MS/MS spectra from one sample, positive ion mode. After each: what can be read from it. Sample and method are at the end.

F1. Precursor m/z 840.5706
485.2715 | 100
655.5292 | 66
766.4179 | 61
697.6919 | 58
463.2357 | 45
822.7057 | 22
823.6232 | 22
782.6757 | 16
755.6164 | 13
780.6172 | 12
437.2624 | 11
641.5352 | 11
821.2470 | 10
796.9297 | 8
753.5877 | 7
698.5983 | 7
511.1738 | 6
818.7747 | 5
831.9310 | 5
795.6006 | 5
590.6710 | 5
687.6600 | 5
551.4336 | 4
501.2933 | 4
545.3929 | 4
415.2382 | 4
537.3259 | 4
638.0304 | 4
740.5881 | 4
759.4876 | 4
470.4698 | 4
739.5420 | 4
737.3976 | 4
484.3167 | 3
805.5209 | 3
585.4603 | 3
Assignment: Ion formula probably C46H83NO10P+. Retention 2662 s.

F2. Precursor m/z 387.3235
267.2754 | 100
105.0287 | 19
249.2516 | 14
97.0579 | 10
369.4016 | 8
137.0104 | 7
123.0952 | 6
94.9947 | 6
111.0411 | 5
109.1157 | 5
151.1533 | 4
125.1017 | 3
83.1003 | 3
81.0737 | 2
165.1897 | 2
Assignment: Composition C26H43O2+; not identified further. This scan alone may not settle the call. Some main peaks are unassigned, so the spectrum may be mixed. Retention 2665 s.

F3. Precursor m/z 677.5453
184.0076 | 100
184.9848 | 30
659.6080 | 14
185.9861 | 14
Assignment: Reads as inorganic or metal-containing ion. This scan alone may not settle the call. Retention 2671 s.

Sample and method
Sample origin: Homo sapiens
Mass spectrometer: LTQ Orbitrap Velos
Sample: material: Calu-3 2B4 cells; method: lipidomics, positive mode; treatment: MERS-CoV delta16 mutant infection; time: 3 hours
Study: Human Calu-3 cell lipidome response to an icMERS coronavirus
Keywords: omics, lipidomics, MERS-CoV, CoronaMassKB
